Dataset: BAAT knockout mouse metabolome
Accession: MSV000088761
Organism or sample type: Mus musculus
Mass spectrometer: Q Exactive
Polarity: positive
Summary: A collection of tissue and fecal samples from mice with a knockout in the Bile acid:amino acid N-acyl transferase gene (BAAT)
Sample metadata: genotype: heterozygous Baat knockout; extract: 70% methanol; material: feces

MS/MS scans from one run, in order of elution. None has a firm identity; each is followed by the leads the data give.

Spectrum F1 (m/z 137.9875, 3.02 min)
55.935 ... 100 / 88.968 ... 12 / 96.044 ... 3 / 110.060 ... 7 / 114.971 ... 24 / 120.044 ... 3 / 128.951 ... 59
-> Reads as inorganic or metal-containing ion.

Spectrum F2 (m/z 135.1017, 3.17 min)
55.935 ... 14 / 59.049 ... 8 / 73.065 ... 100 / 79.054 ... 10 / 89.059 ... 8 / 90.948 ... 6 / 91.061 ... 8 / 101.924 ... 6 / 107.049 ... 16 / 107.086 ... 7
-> Peaks explained: 89.059 C4H9O2+, 73.065 C4H9O+, 59.049 C3H7O+. [M+H]+ of C6H14O3; best candidate, uncertain: 2-(2-Ethoxyethoxy)ethanol, CCOCCOCCO.
Structure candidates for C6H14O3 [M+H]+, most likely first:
2-(2-Ethoxyethoxy)ethanol, CCOCCOCCO, p=66%
other, p=34%

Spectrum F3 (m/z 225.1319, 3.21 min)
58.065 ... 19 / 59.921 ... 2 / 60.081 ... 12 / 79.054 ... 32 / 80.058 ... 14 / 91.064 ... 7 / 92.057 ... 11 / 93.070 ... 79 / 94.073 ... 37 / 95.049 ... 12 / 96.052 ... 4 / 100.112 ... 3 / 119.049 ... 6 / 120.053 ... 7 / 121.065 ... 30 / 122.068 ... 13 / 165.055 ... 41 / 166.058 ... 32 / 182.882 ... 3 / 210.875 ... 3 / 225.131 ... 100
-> Mass differences fit C3H9N to 166.058. By mass alone: 121.065 C8H9O+, 95.049 C6H7O+, 93.070 C7H9+, 79.054 C6H7+, 60.081 C3H10N+, 58.065 C3H8N+.

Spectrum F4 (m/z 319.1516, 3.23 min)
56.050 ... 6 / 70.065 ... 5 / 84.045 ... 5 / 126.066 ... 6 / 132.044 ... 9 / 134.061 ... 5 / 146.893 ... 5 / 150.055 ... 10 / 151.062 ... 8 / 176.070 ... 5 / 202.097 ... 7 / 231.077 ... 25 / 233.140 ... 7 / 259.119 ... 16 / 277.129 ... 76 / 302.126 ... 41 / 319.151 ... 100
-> Mass differences fit NH3 to 302.126. Best ion formula, uncertain: C14H19N6O3+. A better scan would help confirm this.

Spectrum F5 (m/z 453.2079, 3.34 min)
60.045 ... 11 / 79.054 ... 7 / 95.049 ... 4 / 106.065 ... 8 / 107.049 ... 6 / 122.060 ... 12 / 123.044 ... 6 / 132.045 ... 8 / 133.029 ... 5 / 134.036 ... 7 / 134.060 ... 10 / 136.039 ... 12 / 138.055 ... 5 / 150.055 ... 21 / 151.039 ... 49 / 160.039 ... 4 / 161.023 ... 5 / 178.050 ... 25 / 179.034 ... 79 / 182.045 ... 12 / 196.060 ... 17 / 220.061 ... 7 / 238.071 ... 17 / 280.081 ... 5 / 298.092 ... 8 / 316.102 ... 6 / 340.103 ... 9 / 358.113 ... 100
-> Peaks explained: 358.113 C15H20NO9+, 179.034 C9H7O4+. Best ion formula, uncertain: C18H33N2O11+.

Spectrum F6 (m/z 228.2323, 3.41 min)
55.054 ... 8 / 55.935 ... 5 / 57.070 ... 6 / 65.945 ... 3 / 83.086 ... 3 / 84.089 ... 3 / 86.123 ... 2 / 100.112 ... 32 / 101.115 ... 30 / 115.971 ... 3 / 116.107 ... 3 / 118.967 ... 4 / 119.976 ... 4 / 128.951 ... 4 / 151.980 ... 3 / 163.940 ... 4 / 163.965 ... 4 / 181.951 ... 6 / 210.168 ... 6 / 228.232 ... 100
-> Best ion formula, uncertain: C14H30NO+. A better scan would help confirm this.

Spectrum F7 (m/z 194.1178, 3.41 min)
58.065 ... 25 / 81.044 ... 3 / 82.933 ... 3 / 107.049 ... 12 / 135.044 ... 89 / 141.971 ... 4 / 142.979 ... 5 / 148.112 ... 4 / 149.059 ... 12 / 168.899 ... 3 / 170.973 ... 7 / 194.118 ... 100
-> Mass differences fit C2H7N to 149.059, C3H9N to 135.044. Fragment formulas: 135.044 C8H7O2+, 58.065 C3H8N+. [M]+ of C11H16NO2; best candidate, uncertain: (4-carboxyphenyl)methyl-trimethylazanium, C[N+](C)(C)Cc1ccc(C(=O)O)cc1.
Structure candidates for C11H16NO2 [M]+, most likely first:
(4-carboxyphenyl)methyl-trimethylazanium, C[N+](C)(C)Cc1ccc(C(=O)O)cc1, p=56%
(3-carboxyphenyl)methyl-trimethylazanium, C[N+](C)(C)Cc1cccc(C(=O)O)c1, p=6%
other, p=38%

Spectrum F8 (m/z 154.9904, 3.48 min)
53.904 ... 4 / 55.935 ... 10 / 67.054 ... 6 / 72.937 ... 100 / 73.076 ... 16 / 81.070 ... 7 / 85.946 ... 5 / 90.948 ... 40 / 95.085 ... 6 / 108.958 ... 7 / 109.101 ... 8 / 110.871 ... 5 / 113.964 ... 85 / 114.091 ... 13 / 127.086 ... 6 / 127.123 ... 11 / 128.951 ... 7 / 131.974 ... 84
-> Reads as inorganic or metal-containing ion.

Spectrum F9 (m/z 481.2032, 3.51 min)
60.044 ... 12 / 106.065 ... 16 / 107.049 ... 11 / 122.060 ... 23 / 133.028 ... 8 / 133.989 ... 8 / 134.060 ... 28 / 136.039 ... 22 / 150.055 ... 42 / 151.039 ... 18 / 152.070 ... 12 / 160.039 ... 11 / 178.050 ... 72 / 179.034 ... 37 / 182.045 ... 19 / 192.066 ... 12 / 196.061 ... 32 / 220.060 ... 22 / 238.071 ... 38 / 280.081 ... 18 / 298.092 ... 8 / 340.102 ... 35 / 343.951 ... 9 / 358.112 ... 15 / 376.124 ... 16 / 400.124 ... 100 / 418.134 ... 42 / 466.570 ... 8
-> Assigned ions: 418.134 C17H24NO11+, 400.124 C17H22NO10+, 238.071 C11H12NO5+, 179.034 C9H7O4+, 178.050 C9H8NO3+, 150.055 C8H8NO2+. C19H33N2O12+; most likely C19H29NO12 as [M+NH4]+. No structure assigned.
Structure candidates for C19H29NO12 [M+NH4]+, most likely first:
CCOC1(C(=O)O)CC(O)C(NC(C)=O)C(C(OC(C)=O)C(COC(C)=O)OC(C)=O)O1 (in silico), p=12%
other, p=88%

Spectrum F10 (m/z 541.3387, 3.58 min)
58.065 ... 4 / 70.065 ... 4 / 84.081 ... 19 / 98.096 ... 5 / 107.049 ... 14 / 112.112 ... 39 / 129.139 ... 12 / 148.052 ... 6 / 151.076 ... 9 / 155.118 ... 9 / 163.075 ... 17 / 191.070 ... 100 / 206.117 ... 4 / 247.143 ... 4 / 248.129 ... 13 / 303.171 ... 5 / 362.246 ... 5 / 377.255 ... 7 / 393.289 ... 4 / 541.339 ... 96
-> Peaks explained: 191.070 C11H11O3+, 163.075 C10H11O2+, 112.112 C7H14N+, 84.081 C5H10N+. C30H45N4O5+; most likely C30H44N4O5 as [M+H]+. No structure assigned.

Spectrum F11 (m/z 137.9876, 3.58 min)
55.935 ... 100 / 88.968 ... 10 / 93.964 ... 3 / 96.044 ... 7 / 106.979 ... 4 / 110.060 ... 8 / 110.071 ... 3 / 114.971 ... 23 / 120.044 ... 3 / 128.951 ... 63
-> Reads as inorganic or metal-containing ion.

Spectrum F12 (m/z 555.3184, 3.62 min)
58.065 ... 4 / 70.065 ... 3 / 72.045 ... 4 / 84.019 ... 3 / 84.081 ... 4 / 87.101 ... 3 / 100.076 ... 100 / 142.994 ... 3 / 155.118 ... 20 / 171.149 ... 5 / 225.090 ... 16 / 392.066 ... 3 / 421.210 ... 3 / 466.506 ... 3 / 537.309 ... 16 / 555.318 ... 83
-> Mass differences fit H2O to 537.309. By mass alone: 171.149 C9H19N2O+, 155.118 C8H15N2O+, 100.076 C5H10NO+.

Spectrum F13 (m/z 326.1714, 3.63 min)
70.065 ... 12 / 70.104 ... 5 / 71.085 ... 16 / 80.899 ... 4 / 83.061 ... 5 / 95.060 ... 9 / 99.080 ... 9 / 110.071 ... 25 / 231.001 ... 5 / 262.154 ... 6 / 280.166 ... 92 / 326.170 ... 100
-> Mass differences fit CH2O2 to 280.166. C15H24N3O5+; most likely C15H23N3O5 as [M+H]+. No structure assigned. A better scan would help confirm this.
Structure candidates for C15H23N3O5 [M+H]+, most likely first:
O=C(O)CCCCCCCC(=O)NC(Cc1cnc[nH]1)C(=O)O (in silico), p=12%
other, p=88%

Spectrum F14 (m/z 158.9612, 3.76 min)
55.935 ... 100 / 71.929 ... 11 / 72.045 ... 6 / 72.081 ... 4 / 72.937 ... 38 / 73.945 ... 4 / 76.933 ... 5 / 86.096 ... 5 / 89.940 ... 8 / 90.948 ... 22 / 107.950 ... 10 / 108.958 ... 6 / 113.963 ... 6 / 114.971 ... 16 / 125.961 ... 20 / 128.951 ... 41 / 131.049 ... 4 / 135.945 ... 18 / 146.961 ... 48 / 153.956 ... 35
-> Reads as inorganic or metal-containing ion.

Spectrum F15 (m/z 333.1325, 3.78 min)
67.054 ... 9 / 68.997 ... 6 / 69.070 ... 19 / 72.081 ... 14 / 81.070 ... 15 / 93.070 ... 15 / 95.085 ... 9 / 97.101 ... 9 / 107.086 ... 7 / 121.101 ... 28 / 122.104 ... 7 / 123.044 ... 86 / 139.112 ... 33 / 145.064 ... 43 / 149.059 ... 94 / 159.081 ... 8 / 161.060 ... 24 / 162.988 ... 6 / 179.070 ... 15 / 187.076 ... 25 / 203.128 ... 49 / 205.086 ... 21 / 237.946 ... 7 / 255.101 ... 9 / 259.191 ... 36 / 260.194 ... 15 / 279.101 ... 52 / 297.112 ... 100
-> Mass differences fit 2 H2O to 297.112, 3 H2O to 279.101, C6H10O4 to 187.076. Best ion formula, uncertain: C18H21O6+. A better scan would help confirm this.

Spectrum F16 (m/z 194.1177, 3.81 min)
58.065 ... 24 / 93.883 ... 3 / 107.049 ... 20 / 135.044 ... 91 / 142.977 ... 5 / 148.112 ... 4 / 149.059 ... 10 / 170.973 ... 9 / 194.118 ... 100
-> Mass differences fit C2H7N to 149.059, C3H9N to 135.044. [M]+ of C11H16NO2; best candidate, uncertain: (4-carboxyphenyl)methyl-trimethylazanium, C[N+](C)(C)Cc1ccc(C(=O)O)cc1.
Structure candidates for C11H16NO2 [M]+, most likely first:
(4-carboxyphenyl)methyl-trimethylazanium, C[N+](C)(C)Cc1ccc(C(=O)O)cc1, p=56%
(3-carboxyphenyl)methyl-trimethylazanium, C[N+](C)(C)Cc1cccc(C(=O)O)c1, p=6%
other, p=38%

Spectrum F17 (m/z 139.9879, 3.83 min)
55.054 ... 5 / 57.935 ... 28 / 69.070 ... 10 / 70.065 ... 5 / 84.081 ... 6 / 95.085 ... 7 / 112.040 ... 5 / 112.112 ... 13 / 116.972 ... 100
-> Reads as inorganic or metal-containing ion. A better scan would help confirm this.

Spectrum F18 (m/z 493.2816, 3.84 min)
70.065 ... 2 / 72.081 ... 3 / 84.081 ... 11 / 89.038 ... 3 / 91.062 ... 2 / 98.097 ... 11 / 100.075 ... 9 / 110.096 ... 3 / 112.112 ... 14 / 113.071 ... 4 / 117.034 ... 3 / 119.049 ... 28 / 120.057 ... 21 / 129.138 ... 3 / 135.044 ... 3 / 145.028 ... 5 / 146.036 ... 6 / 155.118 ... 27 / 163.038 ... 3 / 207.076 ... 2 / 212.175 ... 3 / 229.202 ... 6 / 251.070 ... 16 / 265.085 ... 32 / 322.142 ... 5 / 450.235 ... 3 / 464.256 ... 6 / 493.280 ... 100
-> Assigned ions: 251.070 C16H11O3+, 155.118 C8H15N2O+, 119.049 C8H7O+, 112.112 C7H14N+, 98.097 C6H12N+, 84.081 C5H10N+. C28H37N4O4+; most likely C28H36N4O4 as [M+H]+. No structure assigned.
Structure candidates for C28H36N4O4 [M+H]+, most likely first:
O=C1C2c3cc(ccc3OC2c2ccc(O)cc2)C2CC(O)=NCCCN1CCCCNCCCN2, p=24%
O=C1CC2NCCCNCCCCN(CCCN1)C(=O)C=Cc1ccc(O)c(c1)Oc1ccc2cc1, p=20%
O=C1CC2NCCCNCCCCN(CCCN1)C(=O)C1c3c(cccc32)OC1c1ccc(O)cc1, p=6%
O=C1CC2NCCCCNCCCN(CCCN1)C(=O)C1c3cc2ccc3OC1c1ccc(O)cc1, p=3%
other, p=47%

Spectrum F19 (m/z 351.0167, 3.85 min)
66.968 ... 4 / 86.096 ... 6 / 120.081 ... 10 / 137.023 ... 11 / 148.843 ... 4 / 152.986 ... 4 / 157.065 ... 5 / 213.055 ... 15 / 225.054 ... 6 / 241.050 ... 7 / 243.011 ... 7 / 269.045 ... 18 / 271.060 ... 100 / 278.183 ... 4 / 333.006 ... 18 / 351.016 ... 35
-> Mass differences fit H2O to 333.006, SO3 to 271.060. Ranked ion formulas (unconfirmed): C15H11O8S+, score 0.56. Assuming C15H11O8S+: peaks explained: 333.006 C15H9O7S+, 271.060 C15H11O5+, 269.045 C15H9O5+, 213.055 C13H9O3+.
